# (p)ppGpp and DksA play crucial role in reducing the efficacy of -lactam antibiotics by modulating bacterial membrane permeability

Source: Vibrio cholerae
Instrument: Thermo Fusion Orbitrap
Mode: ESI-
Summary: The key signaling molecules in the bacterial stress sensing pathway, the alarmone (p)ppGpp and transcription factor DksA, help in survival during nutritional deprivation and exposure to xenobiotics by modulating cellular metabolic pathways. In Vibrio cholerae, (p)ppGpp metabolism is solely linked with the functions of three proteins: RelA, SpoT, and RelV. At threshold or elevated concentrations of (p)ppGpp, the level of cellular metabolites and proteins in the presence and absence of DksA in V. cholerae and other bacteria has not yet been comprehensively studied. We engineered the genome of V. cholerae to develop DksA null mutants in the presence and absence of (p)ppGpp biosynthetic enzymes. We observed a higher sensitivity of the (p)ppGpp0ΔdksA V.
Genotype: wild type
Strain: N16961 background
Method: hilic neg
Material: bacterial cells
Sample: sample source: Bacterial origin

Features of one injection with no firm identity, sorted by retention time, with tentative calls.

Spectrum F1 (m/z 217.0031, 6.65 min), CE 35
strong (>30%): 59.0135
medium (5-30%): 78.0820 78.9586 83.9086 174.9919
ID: Reads as inorganic or metal-containing ion. This scan alone may not settle the call. (p = 0.78)

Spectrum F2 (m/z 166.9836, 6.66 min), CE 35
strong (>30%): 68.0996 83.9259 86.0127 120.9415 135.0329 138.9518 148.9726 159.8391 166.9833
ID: Reads as inorganic or metal-containing ion. (p = 0.65)

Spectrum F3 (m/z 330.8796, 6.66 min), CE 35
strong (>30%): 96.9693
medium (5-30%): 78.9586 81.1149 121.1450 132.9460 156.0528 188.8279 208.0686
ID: Reads as inorganic or metal-containing ion. (p = 0.65)

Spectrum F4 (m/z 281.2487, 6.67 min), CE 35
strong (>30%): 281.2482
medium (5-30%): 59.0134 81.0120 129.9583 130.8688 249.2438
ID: Best ion formula, uncertain: C18H33O2-.

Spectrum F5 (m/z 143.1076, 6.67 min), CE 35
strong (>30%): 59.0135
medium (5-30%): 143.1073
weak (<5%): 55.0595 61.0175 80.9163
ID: Ion C8H15O2-, likely [M-H]- of C8H16O2; structure open. (p = 0.85).
Chance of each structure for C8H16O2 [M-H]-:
  octanoate, CCCCCCCC(=O)O, p=27%
  Hexyl acetate, CCCCCCOC(C)=O, p=6%
  other, p=67%
Fragment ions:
  143.1073 C8H15O2- precursor
  59.0135 C2H3O2- (loss of C6H12)

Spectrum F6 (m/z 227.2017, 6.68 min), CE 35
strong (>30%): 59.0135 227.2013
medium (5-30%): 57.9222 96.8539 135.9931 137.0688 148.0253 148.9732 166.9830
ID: Composition C14H27O2-; not identified further. This scan alone may not settle the call.

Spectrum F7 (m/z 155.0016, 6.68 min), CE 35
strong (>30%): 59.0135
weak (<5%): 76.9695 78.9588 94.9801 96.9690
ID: Best ion formula, uncertain: C3H7O5S-. This spectrum alone may not be enough to confirm it. (p = 0.77).
Chance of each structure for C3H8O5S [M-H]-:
  LLQ, O=S(=O)(O)CC(O)CO, p=45%
  2,2-dihydroxypropane-1-sulfonic acid, CC(O)(O)CS(=O)(=O)O, p=3%
  other, p=52%
Fragment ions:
  59.0135 C2H3O2- (loss of CH4O3S)

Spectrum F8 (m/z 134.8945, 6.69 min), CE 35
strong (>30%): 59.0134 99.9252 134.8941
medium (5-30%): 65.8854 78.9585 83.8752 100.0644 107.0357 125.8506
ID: Reads as inorganic or metal-containing ion. This scan alone may not settle the call. (p = 0.78) The spectrum may be mixed.

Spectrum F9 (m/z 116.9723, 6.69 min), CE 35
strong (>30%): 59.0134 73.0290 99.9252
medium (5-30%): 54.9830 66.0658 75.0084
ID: Not annotated. The spectrum may be mixed.

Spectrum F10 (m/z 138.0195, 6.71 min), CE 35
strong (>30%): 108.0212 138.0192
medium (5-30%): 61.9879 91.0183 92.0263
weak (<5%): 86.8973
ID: Ion C6H4NO3-, likely [M-H]- of C6H5NO3; structure open.

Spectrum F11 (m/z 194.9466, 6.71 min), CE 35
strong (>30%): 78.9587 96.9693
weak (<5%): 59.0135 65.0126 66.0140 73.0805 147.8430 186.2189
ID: Reads as salt cluster ion (C2H5O6PK-). (p = 0.93)

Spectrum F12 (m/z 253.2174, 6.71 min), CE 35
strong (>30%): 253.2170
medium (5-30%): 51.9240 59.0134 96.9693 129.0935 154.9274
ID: Best ion formula, uncertain: C16H29O2-. This scan alone may not settle the call.

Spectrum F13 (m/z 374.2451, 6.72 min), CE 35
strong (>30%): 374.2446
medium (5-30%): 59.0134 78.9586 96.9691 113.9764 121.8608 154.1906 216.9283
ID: Best ion formula, uncertain: C21H32N3O3-. This ion alone may not settle the call.

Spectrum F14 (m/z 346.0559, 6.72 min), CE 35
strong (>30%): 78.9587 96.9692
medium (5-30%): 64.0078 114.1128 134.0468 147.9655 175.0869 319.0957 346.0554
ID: Likely adenosine 5'-monophosphate, Nc1ncnc2c1ncn2C1OC(COP(=O)(O)O)C(O)C1O (C10H14N5O7P, [M-H]-). (p = 0.83).
Chance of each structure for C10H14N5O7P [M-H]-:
  adenosine 5'-monophosphate, Nc1ncnc2c1ncn2C1OC(COP(=O)(O)O)C(O)C1O, p=83%
  other, p=17%
Fragment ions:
  346.0554 C10H13N5O7P- precursor
  134.0468 C5H4N5- deprotonated adenine
  96.9692 H2O4P- dihydrogen phosphate
  78.9587 O3P- metaphosphate

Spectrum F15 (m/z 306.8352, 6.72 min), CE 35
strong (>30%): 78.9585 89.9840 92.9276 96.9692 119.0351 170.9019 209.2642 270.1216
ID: Reads as inorganic or metal-containing ion. (p = 0.65)

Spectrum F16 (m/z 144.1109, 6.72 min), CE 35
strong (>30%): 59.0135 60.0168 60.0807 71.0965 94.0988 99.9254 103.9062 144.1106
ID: Composition C8H15O2-; not identified further. What was isolated is the M+1 isotope of that ion.

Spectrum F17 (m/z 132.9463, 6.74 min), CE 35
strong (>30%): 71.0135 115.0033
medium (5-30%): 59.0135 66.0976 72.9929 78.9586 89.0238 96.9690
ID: No confident match or formula. The spectrum may be mixed.

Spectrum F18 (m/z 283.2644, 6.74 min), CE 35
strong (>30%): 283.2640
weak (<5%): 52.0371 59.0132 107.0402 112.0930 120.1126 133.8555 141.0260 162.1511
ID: Best ion formula, uncertain: C18H35O2-.

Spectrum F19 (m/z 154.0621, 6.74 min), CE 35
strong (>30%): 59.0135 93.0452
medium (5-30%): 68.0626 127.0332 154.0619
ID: Ion C6H8N3O2-, likely [M-H]- of C6H9N3O2; structure open. (p = 0.82).
Chance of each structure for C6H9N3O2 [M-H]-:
  3-amino-3-(1H-imidazol-5-yl)propanoic acid, NC(CC(=O)O)c1cnc[nH]1, p=13%
  histidine, NC(Cc1c[nH]cn1)C(=O)O, p=12%
  other, p=75%
Fragment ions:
  154.0619 C6H8N3O2- precursor
  93.0452 C5H5N2- (loss of CH3NO2)
  59.0135 C2H3O2- (loss of C4H5N3)

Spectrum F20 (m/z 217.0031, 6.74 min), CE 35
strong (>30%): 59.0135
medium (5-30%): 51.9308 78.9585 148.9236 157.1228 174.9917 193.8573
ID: Reads as inorganic or metal-containing ion. This scan alone may not settle the call. (p = 0.78)

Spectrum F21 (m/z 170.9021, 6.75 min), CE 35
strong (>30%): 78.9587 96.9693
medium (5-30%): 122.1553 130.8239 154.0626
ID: Reads as inorganic or metal-containing ion. (p = 0.65) The spectrum may be mixed.

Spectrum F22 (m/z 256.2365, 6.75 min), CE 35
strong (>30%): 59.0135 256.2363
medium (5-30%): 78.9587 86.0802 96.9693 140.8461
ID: Composition C16H31O2-; not identified further. What was isolated is the M+1 isotope of that ion. (p = 0.98)

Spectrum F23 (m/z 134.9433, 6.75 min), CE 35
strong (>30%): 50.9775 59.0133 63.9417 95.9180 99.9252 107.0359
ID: Reads as inorganic or metal-containing ion. This scan alone may not settle the call. (p = 0.78) The spectrum may be mixed.

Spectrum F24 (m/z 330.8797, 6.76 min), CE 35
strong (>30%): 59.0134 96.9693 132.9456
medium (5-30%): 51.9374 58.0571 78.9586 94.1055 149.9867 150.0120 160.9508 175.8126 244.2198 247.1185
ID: Reads as inorganic or metal-containing ion. This scan alone may not settle the call. (p = 0.78)

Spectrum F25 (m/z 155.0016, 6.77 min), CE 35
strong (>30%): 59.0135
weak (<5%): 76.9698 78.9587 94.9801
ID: Best ion formula, uncertain: C3H7O5S-. This spectrum alone may not be enough to confirm it. (p = 0.75).
Chance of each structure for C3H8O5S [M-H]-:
  LLQ, O=S(=O)(O)CC(O)CO, p=45%
  2,2-dihydroxypropane-1-sulfonic acid, CC(O)(O)CS(=O)(=O)O, p=3%
  other, p=52%
Fragment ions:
  59.0135 C2H3O2- (loss of CH4O3S)
